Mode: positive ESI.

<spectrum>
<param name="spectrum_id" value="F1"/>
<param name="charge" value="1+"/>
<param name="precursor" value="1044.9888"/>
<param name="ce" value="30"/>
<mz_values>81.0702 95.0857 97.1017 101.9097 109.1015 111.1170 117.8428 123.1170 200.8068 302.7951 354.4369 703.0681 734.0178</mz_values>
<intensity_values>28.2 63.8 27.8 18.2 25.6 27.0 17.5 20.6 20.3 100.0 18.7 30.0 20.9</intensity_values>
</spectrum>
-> No confident formula. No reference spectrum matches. RT 1388 s.

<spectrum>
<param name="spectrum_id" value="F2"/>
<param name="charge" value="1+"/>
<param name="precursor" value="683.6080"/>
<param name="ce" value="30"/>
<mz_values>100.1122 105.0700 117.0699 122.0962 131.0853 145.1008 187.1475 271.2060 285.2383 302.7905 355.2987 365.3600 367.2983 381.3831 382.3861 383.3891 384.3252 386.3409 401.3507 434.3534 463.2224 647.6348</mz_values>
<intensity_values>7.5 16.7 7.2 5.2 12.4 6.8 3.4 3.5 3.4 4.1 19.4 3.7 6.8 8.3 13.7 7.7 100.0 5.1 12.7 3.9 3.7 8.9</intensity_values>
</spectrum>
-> Ranked ion formulas (unconfirmed): C42H84O4P+ (45% of fragment height). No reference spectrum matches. RT 1389 s.

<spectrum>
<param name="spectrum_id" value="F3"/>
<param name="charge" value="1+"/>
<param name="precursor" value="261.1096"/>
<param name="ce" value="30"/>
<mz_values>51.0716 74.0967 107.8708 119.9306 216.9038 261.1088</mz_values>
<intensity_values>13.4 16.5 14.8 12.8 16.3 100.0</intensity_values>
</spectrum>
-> The ion is C13H18NaO4+. Another ion of the same compound would help confirm this. RT 1389 s.

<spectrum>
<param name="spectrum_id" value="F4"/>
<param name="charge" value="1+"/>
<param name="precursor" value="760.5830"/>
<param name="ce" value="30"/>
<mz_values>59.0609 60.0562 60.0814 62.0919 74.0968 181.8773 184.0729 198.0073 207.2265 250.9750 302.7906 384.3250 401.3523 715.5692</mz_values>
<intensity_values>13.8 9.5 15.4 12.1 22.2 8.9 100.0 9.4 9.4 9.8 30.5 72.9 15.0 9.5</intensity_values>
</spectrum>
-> C42H83NO8P+; most likely C42H82NO8P as [M+H]+. No structure assigned. Likely class: Glycerophospholipids. The spectrum may be mixed. RT 1389 s.
Annotated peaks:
184.0729 = C5H15NO4P+
74.0968 = C4H12N+
60.0814 = C3H10N+

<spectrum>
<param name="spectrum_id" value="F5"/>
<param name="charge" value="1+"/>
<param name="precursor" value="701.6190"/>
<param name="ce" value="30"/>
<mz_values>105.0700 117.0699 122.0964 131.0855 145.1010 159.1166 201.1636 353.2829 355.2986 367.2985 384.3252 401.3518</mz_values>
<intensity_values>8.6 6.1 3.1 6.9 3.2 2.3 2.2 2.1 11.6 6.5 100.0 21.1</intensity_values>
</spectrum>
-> Ion formula probably C44H81N2O4+. Likely class: Fatty Acyls. RT 1389 s.
Candidates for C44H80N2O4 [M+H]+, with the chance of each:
CCCCCCC(O)CCCCCCCCCCC(=O)NCc1cccc(CNC(=O)CCCCCCCCCCC(O)CCCCCC)c1 (51%)
something else (49%)
Annotated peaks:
131.0855 = C10H11+
117.0699 = C9H9+
105.0700 = C8H9+

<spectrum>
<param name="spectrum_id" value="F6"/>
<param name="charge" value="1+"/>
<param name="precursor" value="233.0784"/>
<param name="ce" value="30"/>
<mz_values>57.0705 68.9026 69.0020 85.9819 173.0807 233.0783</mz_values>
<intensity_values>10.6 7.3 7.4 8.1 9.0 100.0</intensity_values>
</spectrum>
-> The ion is C11H14NaO4+. Another ion of the same compound would help confirm this. RT 1389 s.

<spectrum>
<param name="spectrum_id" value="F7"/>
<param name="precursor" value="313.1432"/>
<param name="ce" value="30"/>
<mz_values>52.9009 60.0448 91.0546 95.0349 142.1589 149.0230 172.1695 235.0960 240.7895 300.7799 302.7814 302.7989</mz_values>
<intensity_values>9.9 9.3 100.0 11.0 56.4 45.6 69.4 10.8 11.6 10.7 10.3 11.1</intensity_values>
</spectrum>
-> [M+H]+ of C19H20O4; a weak lead is Benzyl butyl phthalate, CCCCOC(=O)c1ccccc1C(=O)OCc1ccccc1 or something close to it. The spectrum may be mixed. RT 1389 s.

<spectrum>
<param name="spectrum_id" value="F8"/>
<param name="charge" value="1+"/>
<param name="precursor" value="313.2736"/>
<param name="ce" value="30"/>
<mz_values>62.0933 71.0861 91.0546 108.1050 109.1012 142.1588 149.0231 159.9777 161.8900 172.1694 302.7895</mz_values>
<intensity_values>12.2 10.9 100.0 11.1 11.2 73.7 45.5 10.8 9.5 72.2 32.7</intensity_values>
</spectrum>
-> No confident formula. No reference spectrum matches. The spectrum may be mixed. RT 1389 s.

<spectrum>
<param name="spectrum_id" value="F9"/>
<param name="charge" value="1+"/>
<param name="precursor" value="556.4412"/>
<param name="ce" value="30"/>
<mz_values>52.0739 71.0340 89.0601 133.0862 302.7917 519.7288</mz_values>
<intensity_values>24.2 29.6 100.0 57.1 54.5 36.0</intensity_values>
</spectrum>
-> C28H62NO9+; most likely C28H58O9 as [M+NH4]+. No structure assigned. Likely class: Organooxygen compounds. RT 1389 s.
Candidates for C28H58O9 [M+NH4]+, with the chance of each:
Octaethylene glycol monododecyl ether, CCCCCCCCCCCCOCCOCCOCCOCCOCCOCCOCCOCCO (46%)
CCCCCCOCCOCCOCCOCCOCCOCCOCCOCCOCCCCCC (7%)
CCCCCCCOCCOCCOCCOCCOCCOCCOCCOCCOCCCCC (6%)
something else (41%)
Annotated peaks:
133.0862 = C6H13O3+
89.0601 = C4H9O2+

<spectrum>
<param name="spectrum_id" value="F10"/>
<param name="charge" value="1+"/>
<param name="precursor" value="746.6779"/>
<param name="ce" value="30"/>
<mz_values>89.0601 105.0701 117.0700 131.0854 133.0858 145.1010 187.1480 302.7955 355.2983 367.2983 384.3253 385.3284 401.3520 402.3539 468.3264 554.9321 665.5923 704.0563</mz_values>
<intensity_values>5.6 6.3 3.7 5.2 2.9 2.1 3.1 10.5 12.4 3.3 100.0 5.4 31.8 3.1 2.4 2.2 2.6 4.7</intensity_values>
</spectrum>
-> No confident formula. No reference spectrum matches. RT 1390 s.

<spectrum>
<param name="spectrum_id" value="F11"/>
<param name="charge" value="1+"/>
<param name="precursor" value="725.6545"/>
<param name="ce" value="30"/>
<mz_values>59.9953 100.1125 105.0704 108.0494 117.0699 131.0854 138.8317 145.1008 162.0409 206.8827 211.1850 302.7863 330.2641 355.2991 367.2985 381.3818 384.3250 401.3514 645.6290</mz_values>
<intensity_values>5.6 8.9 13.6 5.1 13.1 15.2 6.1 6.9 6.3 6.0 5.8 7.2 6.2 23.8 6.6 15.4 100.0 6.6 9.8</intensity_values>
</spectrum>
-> No confident formula. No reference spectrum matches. RT 1390 s.

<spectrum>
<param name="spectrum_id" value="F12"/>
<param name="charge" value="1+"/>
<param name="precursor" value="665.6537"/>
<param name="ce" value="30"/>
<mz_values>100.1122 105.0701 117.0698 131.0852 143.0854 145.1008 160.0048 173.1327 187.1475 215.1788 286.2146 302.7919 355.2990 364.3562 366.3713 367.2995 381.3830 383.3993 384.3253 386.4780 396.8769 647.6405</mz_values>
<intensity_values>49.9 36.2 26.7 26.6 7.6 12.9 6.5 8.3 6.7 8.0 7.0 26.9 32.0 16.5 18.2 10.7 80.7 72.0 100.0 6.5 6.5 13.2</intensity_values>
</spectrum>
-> Ion formula probably C42H85N2O3+. The spectrum may be mixed. RT 1391 s.

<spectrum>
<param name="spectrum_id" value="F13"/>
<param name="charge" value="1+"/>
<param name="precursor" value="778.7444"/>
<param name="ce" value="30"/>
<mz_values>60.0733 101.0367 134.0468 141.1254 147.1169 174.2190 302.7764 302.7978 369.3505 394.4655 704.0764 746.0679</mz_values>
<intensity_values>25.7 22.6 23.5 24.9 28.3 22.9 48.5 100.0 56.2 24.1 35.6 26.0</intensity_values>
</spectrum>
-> No confident formula. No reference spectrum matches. RT 1391 s.

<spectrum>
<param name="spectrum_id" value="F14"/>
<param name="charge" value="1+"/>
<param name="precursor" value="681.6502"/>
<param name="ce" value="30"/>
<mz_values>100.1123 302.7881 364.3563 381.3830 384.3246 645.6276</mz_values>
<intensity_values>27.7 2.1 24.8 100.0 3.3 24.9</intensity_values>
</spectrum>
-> The ion is C42H85N2O4+. RT 1392 s.

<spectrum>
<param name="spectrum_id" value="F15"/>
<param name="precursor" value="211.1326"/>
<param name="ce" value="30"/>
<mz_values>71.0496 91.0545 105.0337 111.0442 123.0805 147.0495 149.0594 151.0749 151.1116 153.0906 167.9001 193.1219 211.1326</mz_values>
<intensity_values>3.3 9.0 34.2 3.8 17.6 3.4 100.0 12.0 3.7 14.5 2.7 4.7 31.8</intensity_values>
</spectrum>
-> C12H19O3+; most likely C12H18O3 as [M+H]+. No structure assigned. The spectrum may be mixed. RT 1392 s.
Annotated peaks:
211.1326 = precursor
193.1219 = C12H17O2+ (loss of H2O)
153.0906 = C9H13O2+ (loss of C3H6O)
151.0749 = C9H11O2+ (loss of C3H8O)
149.0594 = C9H9O2+ (loss of C3H10O)
123.0805 = C8H11O+ (loss of C4H8O2)
105.0337 = C7H5O+ (loss of C5H14O2)
91.0545 = C7H7+ (loss of C5H12O3)

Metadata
Instrument: Thermo Q Exactive HF-X Orbitrap
Sample metadata: run type: pooled QC; method: data-dependent MS2, positive mode; material: Hep3B Cells; chromatography: Reversed phase; Thermo Accucore C30 (150 x 2.1mm,2.6um)
Data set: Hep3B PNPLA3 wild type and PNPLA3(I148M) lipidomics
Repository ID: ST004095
